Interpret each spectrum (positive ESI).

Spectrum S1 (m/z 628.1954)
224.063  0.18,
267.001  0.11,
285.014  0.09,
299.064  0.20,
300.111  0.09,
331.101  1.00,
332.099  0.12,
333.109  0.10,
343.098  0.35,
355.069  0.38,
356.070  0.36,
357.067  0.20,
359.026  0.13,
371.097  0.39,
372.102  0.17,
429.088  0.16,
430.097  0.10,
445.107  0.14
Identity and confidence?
Likely siloxane background ion. This scan alone may not settle the call. Confidence 0.93. Retention time: 5.8 min.

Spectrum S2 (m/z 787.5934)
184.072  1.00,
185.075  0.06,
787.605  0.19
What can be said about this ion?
Ion formula probably C43H84N2O8P+. This scan alone may not settle the call. Confidence 0.68. Retention time: 5.7 min.
Fragment ions: 184.072 C5H15NO4P+

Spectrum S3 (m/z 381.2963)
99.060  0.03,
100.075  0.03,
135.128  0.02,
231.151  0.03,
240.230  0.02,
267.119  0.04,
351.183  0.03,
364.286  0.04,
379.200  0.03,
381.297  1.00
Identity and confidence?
The ion is C21H42NaO4+. Another ion of the same compound would help confirm this. Retention time: 5.6 min.

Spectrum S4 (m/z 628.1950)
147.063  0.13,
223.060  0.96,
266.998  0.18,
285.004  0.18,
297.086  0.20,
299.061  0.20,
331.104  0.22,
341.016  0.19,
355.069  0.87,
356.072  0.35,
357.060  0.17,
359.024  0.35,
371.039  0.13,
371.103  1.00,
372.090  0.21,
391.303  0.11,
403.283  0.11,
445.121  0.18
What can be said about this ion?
Likely siloxane background ion. This scan alone may not settle the call. Confidence 0.93. Retention time: 5.7 min.

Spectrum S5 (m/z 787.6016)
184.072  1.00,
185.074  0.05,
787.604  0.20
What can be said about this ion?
Ion formula probably C43H84N2O8P+. This scan alone may not settle the call. Confidence 0.78. Retention time: 5.6 min.
Fragment ions: 184.072 C5H15NO4P+

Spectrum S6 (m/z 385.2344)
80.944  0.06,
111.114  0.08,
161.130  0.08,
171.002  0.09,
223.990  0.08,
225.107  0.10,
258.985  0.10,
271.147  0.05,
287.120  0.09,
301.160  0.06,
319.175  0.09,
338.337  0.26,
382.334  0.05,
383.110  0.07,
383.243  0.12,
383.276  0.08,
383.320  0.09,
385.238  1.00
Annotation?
Ion formula probably C22H34NaO4+. Another ion of the same compound would help confirm this. Retention time: 5.6 min.

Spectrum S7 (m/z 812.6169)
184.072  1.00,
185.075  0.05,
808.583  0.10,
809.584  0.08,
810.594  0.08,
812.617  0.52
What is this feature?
Ion C46H87NO8P+, likely [M+H]+ of C46H86NO8P; structure open. This scan alone may not settle the call. Confidence 0.92. Retention time: 5.7 min.
Fragment ions: 812.617 C46H87NO8P+ (precursor); 184.072 C5H15NO4P+

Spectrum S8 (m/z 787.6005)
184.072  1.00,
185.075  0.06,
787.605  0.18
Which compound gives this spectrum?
Ion formula probably C43H84N2O8P+. This scan alone may not settle the call. Confidence 0.73. Retention time: 5.6 min.
Fragment ions: 184.072 C5H15NO4P+

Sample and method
Sample origin: Homo sapiens
MS platform: maXis
Project: DrugMetabolism
Keywords: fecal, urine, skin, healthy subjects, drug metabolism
